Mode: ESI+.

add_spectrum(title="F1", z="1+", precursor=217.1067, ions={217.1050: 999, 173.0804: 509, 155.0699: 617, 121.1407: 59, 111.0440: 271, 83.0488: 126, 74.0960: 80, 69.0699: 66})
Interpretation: Low-mass fragments fit 155.0699 C8H11O3+, 111.0440 C6H7O2+, 83.0488 C5H7O+, 74.0960 C4H12N+, 69.0699 C5H9+. Formula: undetermined. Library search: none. RT = 11.8 min

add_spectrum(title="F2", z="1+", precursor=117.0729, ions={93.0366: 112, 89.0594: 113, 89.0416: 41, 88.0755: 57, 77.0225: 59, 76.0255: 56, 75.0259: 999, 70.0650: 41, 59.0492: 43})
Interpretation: Losses from the precursor: C3H6 to 75.0259. Tentative formulas, best first: C6H13S+, score 0.28. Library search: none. RT = 11.8 min

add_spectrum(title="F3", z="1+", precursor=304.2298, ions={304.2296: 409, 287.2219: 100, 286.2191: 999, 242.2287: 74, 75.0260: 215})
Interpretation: Losses from the precursor: H2O to 286.2191. Tentative formulas, best first: C16H34NO2S+, score 0.46. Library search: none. RT = 11.8 min

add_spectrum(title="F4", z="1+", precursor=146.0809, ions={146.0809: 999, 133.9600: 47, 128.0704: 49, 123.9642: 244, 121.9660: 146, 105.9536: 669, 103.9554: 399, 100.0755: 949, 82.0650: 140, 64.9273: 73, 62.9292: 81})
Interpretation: Ion formula probably C6H12NO3+. RT = 11.9 min

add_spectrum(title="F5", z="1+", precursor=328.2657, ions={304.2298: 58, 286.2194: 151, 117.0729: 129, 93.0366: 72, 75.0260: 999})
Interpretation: Losses from the precursor: C3H6 to 286.2194. Tentative formulas, best first: C19H38NOS+, score 0.50. If right, neutral C19H37NOS, [M+H]+. If C19H38NOS+: main product ions: 286.2194 C16H32NOS+, 117.0729 C6H13S+, 93.0366 C3H9OS+, 75.0260 C3H7S+. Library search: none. RT = 11.9 min

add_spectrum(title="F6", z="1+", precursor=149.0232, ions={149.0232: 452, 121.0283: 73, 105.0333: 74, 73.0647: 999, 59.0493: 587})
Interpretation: Ion formula C8H5O3+; adduct and structure open. This scan alone may not settle the call. Much of the strong signal is not assigned to this ion. RT = 11.9 min

add_spectrum(title="F7", z="1+", precursor=152.1280, ions={138.9800: 88, 135.1015: (365, "C6H15O3+"), 133.9749: 60, 117.9592: 123, 117.0911: (183, "C6H13O2+"), 115.9640: 383, 113.9636: 191, 100.0141: 108, 91.0089: 58, 89.0597: (578, "C4H9O2+"), 89.0019: 59, 88.0042: 157, 83.9968: 76, 79.9967: 78, 78.9989: 263, 73.0648: (999, "C4H9O+")})
Interpretation: [M+NH4]+ of C6H14O3; best candidate, uncertain: 2-(2-Ethoxyethoxy)ethanol, CCOCCOCCO. Class: Organooxygen compounds. Confidence 0.58. RT = 11.9 min.
Possible structures for C6H14O3 [M+NH4]+ (probability): 2-(2-Ethoxyethoxy)ethanol, CCOCCOCCO, p=58% | none of these, p=42%

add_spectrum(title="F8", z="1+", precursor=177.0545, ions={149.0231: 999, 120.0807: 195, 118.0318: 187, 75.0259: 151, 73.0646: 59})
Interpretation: Losses from the precursor: C2H4 to 149.0231. Tentative formulas, best first: C10H9O3+, score 0.66. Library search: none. RT = 11.9 min

add_spectrum(title="F9", z="1+", precursor=356.2787, ions={249.1844: 844, 177.0910: (466, "C11H13O2+"), 176.1198: (309, "C12H16O+•"), 161.0959: (999, "C11H13O+"), 75.0258: 112})
Interpretation: [M+NH4]+ of C20H34O4; best candidate, uncertain: 1,4-bis(2-tert-butylperoxypropan-2-yl)benzene, CC(C)(C)OOC(C)(C)c1ccc(C(C)(C)OOC(C)(C)C)cc1. Confidence 0.56. RT = 11.9 min.
Possible structures for C20H34O4 [M+NH4]+ (probability): 1,4-bis(2-tert-butylperoxypropan-2-yl)benzene, CC(C)(C)OOC(C)(C)c1ccc(C(C)(C)OOC(C)(C)C)cc1, p=56% | none of these, p=44%

add_spectrum(title="F10", z="1+", precursor=174.1274, ions={174.1275: (999, "precursor"), 153.1624: 36, 132.0806: (63, "C9H10N+"), 115.0077: 42, 82.0649: (179, "C5H8N+"), 66.9727: 27, 64.0092: 33, 60.9473: 31})
Interpretation: Likely formula C12H15N ([M+H]+, ion C12H16N+). Confidence 0.86. RT = 12.0 min.
Possible structures for C12H15N [M+H]+ (probability): 6-(3-methylphenyl)-2,3,4,5-tetrahydropyridine, Cc1cccc(C2=NCCCC2)c1, p=11% | 4-methyl-2,6-bis(prop-2-enylidene)-3H-pyridine, C=CC=C1C=C(C)CC(=CC=C)N1, p=5% | 1-(2-methylphenyl)-N-prop-2-enylethanimine, C=CCN=C(C)c1ccccc1C, p=3% | none of these, p=81%

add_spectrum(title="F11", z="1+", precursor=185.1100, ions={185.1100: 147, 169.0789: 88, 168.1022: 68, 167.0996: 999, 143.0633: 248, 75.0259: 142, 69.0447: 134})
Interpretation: Losses from the precursor: H2O to 167.0996, C3H6 to 143.0633. Low-mass fragments fit 69.0447 C3H5N2+. Formula: undetermined. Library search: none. RT = 12.0 min

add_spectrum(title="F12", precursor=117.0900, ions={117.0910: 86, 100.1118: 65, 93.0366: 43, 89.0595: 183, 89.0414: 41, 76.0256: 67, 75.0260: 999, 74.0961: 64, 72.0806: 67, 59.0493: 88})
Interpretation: Losses from the precursor: C2H4 to 89.0595. Low-mass fragments fit 89.0595 C4H9O2+, 72.0806 C4H10N+, 59.0493 C3H7O+. Commonly read as 89.0595 (polyethylene glycol unit), though other structures fit. Formula: undetermined. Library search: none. RT = 12.0 min

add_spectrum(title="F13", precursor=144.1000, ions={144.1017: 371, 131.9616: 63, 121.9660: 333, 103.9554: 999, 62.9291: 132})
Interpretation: Likely inorganic or metal-containing ion. Confidence 0.80. RT = 12.0 min

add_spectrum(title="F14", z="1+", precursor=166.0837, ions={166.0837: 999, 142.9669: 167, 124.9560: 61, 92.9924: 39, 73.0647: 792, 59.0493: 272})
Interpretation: Low-mass fragments fit 73.0647 C4H9O+, 59.0493 C3H7O+. Formula: undetermined. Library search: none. RT = 12.0 min

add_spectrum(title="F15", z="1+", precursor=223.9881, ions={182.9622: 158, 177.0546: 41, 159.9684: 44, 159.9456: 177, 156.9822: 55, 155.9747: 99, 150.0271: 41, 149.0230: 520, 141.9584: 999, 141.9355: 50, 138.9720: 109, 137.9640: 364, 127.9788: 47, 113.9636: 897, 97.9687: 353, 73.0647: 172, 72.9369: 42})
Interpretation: Likely inorganic or metal-containing ion. Confidence 0.80. RT = 12.0 min

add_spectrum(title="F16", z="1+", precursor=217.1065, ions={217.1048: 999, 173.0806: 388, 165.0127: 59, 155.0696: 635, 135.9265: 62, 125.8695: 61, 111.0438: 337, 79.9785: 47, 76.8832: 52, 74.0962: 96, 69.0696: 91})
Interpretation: Low-mass fragments fit 111.0438 C6H7O2+, 74.0962 C4H12N+, 69.0696 C5H9+. Formula: undetermined. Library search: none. RT = 12.0 min

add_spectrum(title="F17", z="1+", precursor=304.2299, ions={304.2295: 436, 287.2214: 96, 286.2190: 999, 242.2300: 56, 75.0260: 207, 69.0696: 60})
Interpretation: Losses from the precursor: H2O to 286.2190. Low-mass fragments fit 69.0696 C5H9+. Tentative formulas, best first: C16H34NO2S+, score 0.43. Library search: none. RT = 12.0 min

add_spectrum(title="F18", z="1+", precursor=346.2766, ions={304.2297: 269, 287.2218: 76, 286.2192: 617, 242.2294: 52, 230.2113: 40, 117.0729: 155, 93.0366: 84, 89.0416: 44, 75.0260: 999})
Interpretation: Losses from the precursor: C3H6 to 304.2297. Tentative formulas, best first: C19H40NO2S+, score 0.17. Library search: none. RT = 12.0 min

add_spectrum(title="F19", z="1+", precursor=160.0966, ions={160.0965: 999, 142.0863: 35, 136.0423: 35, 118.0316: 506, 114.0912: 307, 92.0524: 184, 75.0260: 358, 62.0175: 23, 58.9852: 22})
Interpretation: Likely formula C7H13NO3 ([M+H]+, ion C7H14NO3+). RT = 12.0 min

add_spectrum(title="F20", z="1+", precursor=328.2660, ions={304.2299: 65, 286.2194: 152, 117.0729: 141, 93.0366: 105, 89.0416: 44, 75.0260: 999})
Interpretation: Losses from the precursor: C3H6 to 286.2194. Tentative formulas, best first: C19H38NOS+, score 0.55. If right, neutral C19H37NOS, [M+H]+. If C19H38NOS+: fragment formulas: 286.2194 C16H32NOS+, 117.0729 C6H13S+, 93.0366 C3H9OS+, 89.0416 C4H9S+, 75.0260 C3H7S+. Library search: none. RT = 12.1 min

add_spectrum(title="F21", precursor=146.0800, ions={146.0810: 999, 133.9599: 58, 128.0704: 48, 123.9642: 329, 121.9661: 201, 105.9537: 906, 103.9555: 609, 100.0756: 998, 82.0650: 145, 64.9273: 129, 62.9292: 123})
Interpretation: Losses from the precursor: CH2O2 to 100.0756, CH2O2 + H2O to 82.0650. Low-mass fragments fit 100.0756 C5H10NO+, 82.0650 C5H8N+. Formula: undetermined. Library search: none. RT = 12.1 min

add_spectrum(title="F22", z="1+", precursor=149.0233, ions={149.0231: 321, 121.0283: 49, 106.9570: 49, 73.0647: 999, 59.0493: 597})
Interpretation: Ion formula C8H5O3+; adduct and structure open. This scan alone may not settle the call. Much of the strong signal is not assigned to this ion. RT = 12.1 min

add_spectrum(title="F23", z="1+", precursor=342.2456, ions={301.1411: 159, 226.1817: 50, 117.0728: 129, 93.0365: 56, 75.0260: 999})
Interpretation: Tentative formulas, best first: C19H36NO2S+, score 0.79. If right, neutral C19H35NO2S, [M+H]+. If C19H36NO2S+: fragment formulas: 117.0728 C6H13S+, 93.0365 C3H9OS+, 75.0260 C3H7S+. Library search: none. RT = 12.1 min

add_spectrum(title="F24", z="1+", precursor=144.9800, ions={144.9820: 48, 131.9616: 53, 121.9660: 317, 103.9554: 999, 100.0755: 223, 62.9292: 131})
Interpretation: Likely inorganic or metal-containing ion. Confidence 0.80. RT = 12.1 min

add_spectrum(title="F25", z="1+", precursor=152.1279, ions={138.9802: 51, 135.1014: (390, "C6H15O3+"), 117.9594: 64, 117.0908: (200, "C6H13O2+"), 115.9640: 215, 113.9636: 56, 100.0139: 63, 89.0596: (580, "C4H9O2+"), 89.0018: 51, 88.0042: 129, 83.9967: 45, 79.9965: 57, 78.9989: 104, 73.0647: (999, "C4H9O+")})
Interpretation: [M+NH4]+ of C6H14O3; best candidate, uncertain: 2-(2-Ethoxyethoxy)ethanol, CCOCCOCCO. Class: Organooxygen compounds. Confidence 0.58. RT = 12.1 min.
Possible structures for C6H14O3 [M+NH4]+ (probability): 2-(2-Ethoxyethoxy)ethanol, CCOCCOCCO, p=58% | none of these, p=42%

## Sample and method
The study covers: Bacteria, Fungi
Mass spectrometer: Q Exactive Plus
Study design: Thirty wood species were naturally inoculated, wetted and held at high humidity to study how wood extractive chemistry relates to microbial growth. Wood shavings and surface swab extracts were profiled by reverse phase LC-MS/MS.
Sample metadata: extract: 50% methanol soak; method: reverse phase LC-MS/MS, Q Exactive Plus; material: wood shavings extract
Title: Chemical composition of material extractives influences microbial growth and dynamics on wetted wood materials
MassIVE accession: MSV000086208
